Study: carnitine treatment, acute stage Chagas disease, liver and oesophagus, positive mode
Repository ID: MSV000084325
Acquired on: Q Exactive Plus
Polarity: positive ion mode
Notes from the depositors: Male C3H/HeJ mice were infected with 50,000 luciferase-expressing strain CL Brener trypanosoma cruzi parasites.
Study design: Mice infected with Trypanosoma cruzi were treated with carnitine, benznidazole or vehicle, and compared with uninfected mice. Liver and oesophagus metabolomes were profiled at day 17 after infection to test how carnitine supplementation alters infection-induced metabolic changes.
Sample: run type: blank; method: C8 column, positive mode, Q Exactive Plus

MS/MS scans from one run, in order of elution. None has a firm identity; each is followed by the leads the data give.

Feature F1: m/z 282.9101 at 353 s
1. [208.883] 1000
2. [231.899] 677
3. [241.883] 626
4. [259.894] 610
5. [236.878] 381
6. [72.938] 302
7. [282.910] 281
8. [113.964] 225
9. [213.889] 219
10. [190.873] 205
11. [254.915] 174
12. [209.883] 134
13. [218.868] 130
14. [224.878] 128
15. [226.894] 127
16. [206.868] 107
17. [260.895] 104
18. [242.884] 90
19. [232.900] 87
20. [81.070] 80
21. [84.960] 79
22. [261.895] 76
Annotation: Reads as inorganic or metal-containing ion.

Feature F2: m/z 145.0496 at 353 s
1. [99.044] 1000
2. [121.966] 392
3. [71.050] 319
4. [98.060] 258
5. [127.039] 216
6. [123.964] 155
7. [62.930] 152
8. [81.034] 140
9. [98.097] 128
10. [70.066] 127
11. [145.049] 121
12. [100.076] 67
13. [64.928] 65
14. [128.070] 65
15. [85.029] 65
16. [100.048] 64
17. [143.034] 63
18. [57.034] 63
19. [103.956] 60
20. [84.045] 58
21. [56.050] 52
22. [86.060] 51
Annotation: Mass differences fit H2O to 127.039, CH2O2 to 99.044, CH2O2 + H2O to 81.034, C2H2O3 to 71.050. Fragments with one fitting formula: 99.044 C5H7O2+, 85.029 C4H5O2+, 84.045 C4H6NO+, 81.034 C5H5O+, 71.050 C4H7O+, 57.034 C3H5O+.

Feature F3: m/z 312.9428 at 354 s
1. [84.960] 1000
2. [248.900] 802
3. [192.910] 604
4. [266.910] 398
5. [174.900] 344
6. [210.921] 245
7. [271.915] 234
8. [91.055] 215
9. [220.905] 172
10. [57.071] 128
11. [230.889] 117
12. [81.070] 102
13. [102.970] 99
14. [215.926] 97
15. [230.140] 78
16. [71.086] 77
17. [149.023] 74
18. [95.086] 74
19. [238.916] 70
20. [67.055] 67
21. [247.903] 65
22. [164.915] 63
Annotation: Reads as inorganic or metal-containing ion.

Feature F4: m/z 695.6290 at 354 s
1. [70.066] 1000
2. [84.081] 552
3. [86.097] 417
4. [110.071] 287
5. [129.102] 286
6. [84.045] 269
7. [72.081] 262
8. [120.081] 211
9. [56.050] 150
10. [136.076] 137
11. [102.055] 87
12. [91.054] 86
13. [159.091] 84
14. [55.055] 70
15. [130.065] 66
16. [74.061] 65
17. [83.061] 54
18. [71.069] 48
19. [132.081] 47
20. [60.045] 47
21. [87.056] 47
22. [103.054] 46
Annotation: Formula candidates: C42H83N2O5+ (91% of fragment height). Assuming C42H83N2O5+: main product ions: 159.091 C10H11N2+, 136.076 C8H10NO+, 132.081 C9H10N+, 130.065 C9H8N+, 129.102 C6H13N2O+, 120.081 C8H10N+, 103.054 C8H7+, 102.055 C4H8NO2+, 91.054 C7H7+, 87.056 C3H7N2O+, 86.097 C5H12N+, 84.081 C5H10N+, 84.045 C4H6NO+, 83.061 C4H7N2+, 74.061 C3H8NO+, 72.081 C4H10N+, 70.066 C4H8N+, 60.045 C2H6NO+, 56.050 C3H6N+, 55.055 C4H7+.

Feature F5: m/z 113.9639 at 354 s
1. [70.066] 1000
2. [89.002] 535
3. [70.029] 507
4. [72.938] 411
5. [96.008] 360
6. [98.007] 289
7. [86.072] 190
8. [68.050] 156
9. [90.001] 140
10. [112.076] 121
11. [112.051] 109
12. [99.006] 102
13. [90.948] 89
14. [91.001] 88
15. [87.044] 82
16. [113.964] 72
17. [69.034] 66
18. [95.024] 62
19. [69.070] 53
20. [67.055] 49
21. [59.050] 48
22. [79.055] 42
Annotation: Unassigned.

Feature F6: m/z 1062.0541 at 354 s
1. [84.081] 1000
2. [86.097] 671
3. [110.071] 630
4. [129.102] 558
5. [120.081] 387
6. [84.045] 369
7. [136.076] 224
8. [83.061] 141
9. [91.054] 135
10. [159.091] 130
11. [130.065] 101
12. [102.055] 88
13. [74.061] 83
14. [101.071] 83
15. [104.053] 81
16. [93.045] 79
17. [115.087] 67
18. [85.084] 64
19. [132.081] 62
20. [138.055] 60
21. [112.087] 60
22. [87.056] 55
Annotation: Fragments with one fitting formula: 159.091 C10H11N2+, 136.076 C8H10NO+, 132.081 C9H10N+, 130.065 C9H8N+, 120.081 C8H10N+, 115.087 C5H11N2O+, 112.087 C5H10N3+, 110.071 C5H8N3+, 102.055 C4H8NO2+, 101.071 C4H9N2O+, 93.045 C5H5N2+, 91.054 C7H7+, 87.056 C3H7N2O+, 86.097 C5H12N+, 84.081 C5H10N+, 84.045 C4H6NO+, 83.061 C4H7N2+, 74.061 C3H8NO+.

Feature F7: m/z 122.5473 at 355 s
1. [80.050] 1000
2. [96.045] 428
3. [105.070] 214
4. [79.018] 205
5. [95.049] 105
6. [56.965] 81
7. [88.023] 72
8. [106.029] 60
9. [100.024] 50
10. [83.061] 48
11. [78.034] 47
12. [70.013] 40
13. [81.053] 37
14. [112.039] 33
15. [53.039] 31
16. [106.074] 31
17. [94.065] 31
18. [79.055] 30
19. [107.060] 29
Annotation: Unassigned.

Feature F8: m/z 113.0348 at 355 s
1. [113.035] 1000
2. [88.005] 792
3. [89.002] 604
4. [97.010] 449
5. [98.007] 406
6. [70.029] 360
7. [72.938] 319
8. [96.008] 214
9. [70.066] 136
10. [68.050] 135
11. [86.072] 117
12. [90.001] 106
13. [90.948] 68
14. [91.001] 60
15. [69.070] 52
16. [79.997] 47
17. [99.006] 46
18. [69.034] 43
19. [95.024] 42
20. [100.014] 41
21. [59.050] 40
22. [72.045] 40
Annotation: Ion formula C4H5N2O2+; adduct and structure open. Much of the strong signal is not assigned to this ion.

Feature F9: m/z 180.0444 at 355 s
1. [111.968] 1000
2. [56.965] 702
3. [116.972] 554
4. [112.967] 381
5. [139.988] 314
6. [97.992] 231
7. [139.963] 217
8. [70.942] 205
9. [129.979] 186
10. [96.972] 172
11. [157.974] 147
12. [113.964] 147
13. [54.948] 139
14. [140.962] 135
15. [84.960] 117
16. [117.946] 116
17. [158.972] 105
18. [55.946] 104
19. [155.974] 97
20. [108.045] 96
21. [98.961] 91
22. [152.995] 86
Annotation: Reads as inorganic or metal-containing ion. A better scan would help confirm this.

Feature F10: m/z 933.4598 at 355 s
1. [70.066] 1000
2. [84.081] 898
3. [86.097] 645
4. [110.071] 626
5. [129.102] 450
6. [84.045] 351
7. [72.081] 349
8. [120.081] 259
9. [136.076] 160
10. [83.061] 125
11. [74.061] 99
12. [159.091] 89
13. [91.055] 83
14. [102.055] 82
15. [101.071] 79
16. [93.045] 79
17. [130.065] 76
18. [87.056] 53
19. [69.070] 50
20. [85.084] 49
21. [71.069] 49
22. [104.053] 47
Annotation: Fragments with one fitting formula: 159.091 C10H11N2+, 130.065 C9H8N+, 120.081 C8H10N+, 110.071 C5H8N3+, 102.055 C4H8NO2+, 101.071 C4H9N2O+, 93.045 C5H5N2+, 91.055 C7H7+, 87.056 C3H7N2O+, 86.097 C5H12N+, 84.081 C5H10N+, 84.045 C4H6NO+, 83.061 C4H7N2+, 74.061 C3H8NO+, 72.081 C4H10N+, 70.066 C4H8N+, 69.070 C5H9+.

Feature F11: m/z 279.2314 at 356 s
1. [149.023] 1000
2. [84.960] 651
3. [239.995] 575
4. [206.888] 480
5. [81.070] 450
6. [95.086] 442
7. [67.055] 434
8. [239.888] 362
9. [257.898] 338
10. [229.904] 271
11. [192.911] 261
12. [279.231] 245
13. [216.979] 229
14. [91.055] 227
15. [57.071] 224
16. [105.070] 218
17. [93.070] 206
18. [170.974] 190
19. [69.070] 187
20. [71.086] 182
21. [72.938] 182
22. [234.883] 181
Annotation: Ion formula probably C18H31O2+. Much of the strong signal is not assigned to this ion.

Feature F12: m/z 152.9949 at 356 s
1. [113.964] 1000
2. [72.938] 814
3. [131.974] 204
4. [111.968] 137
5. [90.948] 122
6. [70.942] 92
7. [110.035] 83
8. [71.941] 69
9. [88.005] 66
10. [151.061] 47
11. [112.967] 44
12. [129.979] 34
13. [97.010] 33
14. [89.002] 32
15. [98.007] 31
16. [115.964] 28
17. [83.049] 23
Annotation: Reads as inorganic or metal-containing ion.

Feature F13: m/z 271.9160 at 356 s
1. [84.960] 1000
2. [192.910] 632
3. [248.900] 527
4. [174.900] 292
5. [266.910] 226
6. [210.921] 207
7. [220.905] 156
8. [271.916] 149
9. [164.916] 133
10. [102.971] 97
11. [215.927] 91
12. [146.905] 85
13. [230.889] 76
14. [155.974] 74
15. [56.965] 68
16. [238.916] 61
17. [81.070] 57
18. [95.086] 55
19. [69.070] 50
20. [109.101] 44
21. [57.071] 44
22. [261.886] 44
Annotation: Reads as inorganic or metal-containing ion.

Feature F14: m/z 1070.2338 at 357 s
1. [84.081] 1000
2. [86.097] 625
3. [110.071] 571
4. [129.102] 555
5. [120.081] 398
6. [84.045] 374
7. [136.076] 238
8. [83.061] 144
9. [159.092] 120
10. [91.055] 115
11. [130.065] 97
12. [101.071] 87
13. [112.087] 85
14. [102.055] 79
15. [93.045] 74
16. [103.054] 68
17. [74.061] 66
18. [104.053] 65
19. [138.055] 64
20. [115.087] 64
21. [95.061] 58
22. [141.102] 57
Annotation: Fragments with one fitting formula: 159.092 C10H11N2+, 138.055 C7H8NO2+, 136.076 C8H10NO+, 130.065 C9H8N+, 129.102 C6H13N2O+, 120.081 C8H10N+, 115.087 C5H11N2O+, 112.087 C5H10N3+, 110.071 C5H8N3+, 103.054 C8H7+, 102.055 C4H8NO2+, 101.071 C4H9N2O+, 95.061 C5H7N2+, 93.045 C5H5N2+, 91.055 C7H7+, 86.097 C5H12N+, 84.081 C5H10N+, 84.045 C4H6NO+, 83.061 C4H7N2+, 74.061 C3H8NO+.

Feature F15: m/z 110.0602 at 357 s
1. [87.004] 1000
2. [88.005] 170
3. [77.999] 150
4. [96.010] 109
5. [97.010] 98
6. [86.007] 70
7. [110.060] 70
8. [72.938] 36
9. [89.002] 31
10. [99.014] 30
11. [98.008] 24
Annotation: Ion formula probably C6H8NO+. Another ion of the same compound would help confirm this. Much of the strong signal is not assigned to this ion.

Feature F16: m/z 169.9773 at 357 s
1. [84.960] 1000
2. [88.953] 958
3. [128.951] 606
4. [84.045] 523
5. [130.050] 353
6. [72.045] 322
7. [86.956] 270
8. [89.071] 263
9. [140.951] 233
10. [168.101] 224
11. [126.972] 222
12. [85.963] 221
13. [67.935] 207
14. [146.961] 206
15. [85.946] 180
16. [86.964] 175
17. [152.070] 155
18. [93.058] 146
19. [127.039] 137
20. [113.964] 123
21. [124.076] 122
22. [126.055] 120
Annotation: Reads as inorganic or metal-containing ion. A better scan would help confirm this.

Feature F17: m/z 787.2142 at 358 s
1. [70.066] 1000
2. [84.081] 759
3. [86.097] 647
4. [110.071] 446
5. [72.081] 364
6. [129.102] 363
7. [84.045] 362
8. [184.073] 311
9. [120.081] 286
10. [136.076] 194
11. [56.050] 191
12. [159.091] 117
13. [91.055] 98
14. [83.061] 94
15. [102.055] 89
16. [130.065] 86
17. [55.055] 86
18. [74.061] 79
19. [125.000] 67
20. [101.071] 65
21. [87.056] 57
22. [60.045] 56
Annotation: Fragments with one fitting formula: 159.091 C10H11N2+, 136.076 C8H10NO+, 130.065 C9H8N+, 129.102 C6H13N2O+, 120.081 C8H10N+, 110.071 C5H8N3+, 102.055 C4H8NO2+, 101.071 C4H9N2O+, 91.055 C7H7+, 87.056 C3H7N2O+, 86.097 C5H12N+, 84.081 C5H10N+, 84.045 C4H6NO+, 83.061 C4H7N2+, 74.061 C3H8NO+, 72.081 C4H10N+, 70.066 C4H8N+, 60.045 C2H6NO+, 56.050 C3H6N+, 55.055 C4H7+.

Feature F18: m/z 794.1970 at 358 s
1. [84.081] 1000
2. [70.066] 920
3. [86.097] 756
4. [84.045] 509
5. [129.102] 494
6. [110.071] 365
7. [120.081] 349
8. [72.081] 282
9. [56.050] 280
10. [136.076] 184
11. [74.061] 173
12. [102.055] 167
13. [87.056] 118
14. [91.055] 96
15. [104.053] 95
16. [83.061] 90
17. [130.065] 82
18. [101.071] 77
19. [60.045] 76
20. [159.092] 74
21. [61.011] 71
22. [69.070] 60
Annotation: Fragments with one fitting formula: 159.092 C10H11N2+, 136.076 C8H10NO+, 130.065 C9H8N+, 129.102 C6H13N2O+, 120.081 C8H10N+, 110.071 C5H8N3+, 102.055 C4H8NO2+, 101.071 C4H9N2O+, 91.055 C7H7+, 87.056 C3H7N2O+, 86.097 C5H12N+, 84.081 C5H10N+, 84.045 C4H6NO+, 83.061 C4H7N2+, 74.061 C3H8NO+, 72.081 C4H10N+, 70.066 C4H8N+, 69.070 C5H9+, 60.045 C2H6NO+, 56.050 C3H6N+.

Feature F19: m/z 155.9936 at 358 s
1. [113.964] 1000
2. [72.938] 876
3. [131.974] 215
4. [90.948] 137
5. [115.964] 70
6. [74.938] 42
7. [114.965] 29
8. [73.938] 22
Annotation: Reads as inorganic or metal-containing ion.

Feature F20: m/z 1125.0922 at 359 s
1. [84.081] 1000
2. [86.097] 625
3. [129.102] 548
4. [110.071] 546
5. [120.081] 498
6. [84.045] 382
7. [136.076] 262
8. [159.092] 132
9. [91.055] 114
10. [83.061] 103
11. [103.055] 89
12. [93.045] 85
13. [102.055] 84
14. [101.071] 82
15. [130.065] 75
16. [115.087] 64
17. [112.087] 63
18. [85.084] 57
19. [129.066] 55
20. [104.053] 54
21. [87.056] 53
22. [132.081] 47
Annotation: Fragments with one fitting formula: 159.092 C10H11N2+, 130.065 C9H8N+, 129.102 C6H13N2O+, 129.066 C5H9N2O2+, 120.081 C8H10N+, 115.087 C5H11N2O+, 112.087 C5H10N3+, 110.071 C5H8N3+, 103.055 C8H7+, 102.055 C4H8NO2+, 101.071 C4H9N2O+, 93.045 C5H5N2+, 91.055 C7H7+, 87.056 C3H7N2O+, 86.097 C5H12N+, 84.081 C5H10N+, 84.045 C4H6NO+, 83.061 C4H7N2+.

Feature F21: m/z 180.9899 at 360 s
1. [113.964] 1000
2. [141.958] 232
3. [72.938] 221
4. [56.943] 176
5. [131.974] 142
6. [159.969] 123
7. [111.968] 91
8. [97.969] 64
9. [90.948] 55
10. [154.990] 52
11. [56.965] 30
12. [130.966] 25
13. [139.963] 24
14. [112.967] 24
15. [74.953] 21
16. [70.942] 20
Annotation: Reads as inorganic or metal-containing ion.

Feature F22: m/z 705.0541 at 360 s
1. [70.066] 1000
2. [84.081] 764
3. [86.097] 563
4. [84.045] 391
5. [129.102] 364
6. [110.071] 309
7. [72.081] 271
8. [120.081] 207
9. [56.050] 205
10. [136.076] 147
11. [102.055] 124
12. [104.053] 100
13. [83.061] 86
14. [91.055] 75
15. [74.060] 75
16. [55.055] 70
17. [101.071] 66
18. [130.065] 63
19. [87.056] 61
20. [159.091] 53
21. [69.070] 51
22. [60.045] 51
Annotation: Fragments with one fitting formula: 159.091 C10H11N2+, 130.065 C9H8N+, 120.081 C8H10N+, 110.071 C5H8N3+, 102.055 C4H8NO2+, 101.071 C4H9N2O+, 91.055 C7H7+, 87.056 C3H7N2O+, 86.097 C5H12N+, 84.081 C5H10N+, 84.045 C4H6NO+, 83.061 C4H7N2+, 74.060 C3H8NO+, 72.081 C4H10N+, 70.066 C4H8N+, 69.070 C5H9+, 60.045 C2H6NO+, 56.050 C3H6N+, 55.055 C4H7+.
